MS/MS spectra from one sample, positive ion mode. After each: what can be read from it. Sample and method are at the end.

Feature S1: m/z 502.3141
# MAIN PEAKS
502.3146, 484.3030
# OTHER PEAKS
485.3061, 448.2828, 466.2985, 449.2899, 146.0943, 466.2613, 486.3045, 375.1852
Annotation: Precursor loses H2O to 484.3030, 3 H2O to 448.2828. Formula candidates: C22H49NO9P+, score 0.56. Top candidate: [M+H]+ of C22H48NO9P. If C22H49NO9P+: assigned ions: 484.3030 C22H47NO8P+, 448.2828 C22H43NO6P+. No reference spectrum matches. RT 244 s.

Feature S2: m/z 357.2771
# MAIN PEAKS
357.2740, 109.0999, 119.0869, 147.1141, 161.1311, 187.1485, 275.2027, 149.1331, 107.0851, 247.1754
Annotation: The ion is C24H37O2+. RT 383 s.

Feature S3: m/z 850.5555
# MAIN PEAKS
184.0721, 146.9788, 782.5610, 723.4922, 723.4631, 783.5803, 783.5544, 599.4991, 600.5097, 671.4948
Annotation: Best ion formula, uncertain: C45H82NNaO10P+. Another ion of the same compound would help confirm this. RT 446 s.
Peaks:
723.4631: C40H68O9P+

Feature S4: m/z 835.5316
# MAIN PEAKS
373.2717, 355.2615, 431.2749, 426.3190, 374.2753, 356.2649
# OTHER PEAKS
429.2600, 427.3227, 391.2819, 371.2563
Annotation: Best ion formula, uncertain: C48H76NaO10+. A better scan would help confirm this. RT 296 s.
Candidates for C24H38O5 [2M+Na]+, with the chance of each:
7-Ketodeoxycholic acid, CC(CCC(=O)O)C1CCC2C3C(=O)CC4CC(O)CCC4(C)C3CC(O)C12C (30%)
something else (70%)

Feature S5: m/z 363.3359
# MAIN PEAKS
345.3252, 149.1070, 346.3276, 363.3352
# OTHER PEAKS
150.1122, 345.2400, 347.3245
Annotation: Precursor loses H2O to 345.3252. Formula candidates: C23H43N2O+, score 0.89. Top candidate: [M+H]+ of C23H42N2O. If C23H43N2O+: main product ions: 345.3252 C23H41N2+, 149.1070 C9H13N2+. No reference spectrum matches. RT 363 s.

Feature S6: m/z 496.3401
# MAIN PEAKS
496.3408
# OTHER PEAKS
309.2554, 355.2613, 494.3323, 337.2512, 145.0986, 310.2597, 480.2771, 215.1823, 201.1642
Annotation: Best ion formula, uncertain: C31H46NO4+. RT 271 s.
Peaks:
201.1642: C15H21+
309.2554: C23H33+
337.2512: C24H33O+
355.2613: C24H35O2+
496.3408: C31H46NO4+ precursor

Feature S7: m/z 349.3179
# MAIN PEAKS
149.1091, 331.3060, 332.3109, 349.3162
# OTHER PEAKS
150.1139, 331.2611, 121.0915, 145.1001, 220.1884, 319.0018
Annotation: Best ion formula, uncertain: C20H42N2NaO+. Another ion of the same compound would help confirm this. Some main peaks are unassigned, so the spectrum may be mixed. RT 349 s.

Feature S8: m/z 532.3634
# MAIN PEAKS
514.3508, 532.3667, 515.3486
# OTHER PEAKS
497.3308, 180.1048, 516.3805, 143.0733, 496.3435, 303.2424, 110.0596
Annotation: Precursor loses H2O to 514.3508. No confident formula. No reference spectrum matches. RT 376 s.

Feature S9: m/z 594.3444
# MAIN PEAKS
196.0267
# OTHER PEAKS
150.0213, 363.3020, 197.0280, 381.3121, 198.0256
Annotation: Formula candidates: C32H52NO7S+, score 0.11. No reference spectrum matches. RT 331 s.

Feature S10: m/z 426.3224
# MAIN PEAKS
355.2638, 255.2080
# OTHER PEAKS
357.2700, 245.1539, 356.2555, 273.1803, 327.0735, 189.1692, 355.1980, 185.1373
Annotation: Tentatively cholic acid, CC(CCC(=O)O)C1CCC2C3C(O)CC4CC(O)CCC4(C)C3CC(O)C12C or a related isomer (C24H40O5, [M+NH4]+). RT 333 s.
Peaks:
355.2638: C24H35O2+ (H9NO3 lost)
356.2555: C23H34NO2+ (CH10O3 lost)
Candidates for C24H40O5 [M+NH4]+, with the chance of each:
cholic acid, CC(CCC(=O)O)C1CCC2C3C(O)CC4CC(O)CCC4(C)C3CC(O)C12C (9%)
1beta,3alpha,7alpha-Trihydroxy-5beta-cholan-24-oic Acid, CC(CCC(=O)O)C1CCC2C3C(O)CC4CC(O)CC(O)C4(C)C3CCC12C (3%)
something else (88%)

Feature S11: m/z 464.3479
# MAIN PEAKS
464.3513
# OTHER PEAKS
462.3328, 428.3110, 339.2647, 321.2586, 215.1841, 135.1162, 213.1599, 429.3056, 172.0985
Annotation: No confident formula. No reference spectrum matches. RT 308 s.

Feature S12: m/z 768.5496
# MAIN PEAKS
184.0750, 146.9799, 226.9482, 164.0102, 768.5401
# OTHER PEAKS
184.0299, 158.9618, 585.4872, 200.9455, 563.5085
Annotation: C43H79NO8P+; most likely C43H78NO8P as [M+H]+. No structure assigned. Class: Glycerophospholipids. RT 552 s.
Peaks:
164.0102: C4H7NO4P+
184.0750: C12H10NO+
585.4872: C38H65O4+

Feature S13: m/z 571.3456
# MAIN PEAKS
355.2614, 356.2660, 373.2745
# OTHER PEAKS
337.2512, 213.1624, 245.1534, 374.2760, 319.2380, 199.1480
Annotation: The ion is C30H51O10+. Some main peaks are unassigned, so the spectrum may be mixed. RT 272 s.

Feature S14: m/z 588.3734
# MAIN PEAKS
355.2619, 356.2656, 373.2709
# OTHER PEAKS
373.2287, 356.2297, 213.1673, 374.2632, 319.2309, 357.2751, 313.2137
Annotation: The ion is C30H54NO10+. Another ion of the same compound would help confirm this. Some main peaks are unassigned, so the spectrum may be mixed. RT 273 s.

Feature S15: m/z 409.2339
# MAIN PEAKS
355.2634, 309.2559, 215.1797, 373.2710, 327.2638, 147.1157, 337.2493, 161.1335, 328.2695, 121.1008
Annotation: The ion is C24H34NaO4+. Class: Steroids and steroid derivatives. Another ion of the same compound would help confirm this. RT 309 s.
Peaks:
121.1008: C9H13+
147.1157: C11H15+
161.1335: C12H17+
215.1797: C16H23+

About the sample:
Source given for the study: animalia
Instrument: maXis
Preparation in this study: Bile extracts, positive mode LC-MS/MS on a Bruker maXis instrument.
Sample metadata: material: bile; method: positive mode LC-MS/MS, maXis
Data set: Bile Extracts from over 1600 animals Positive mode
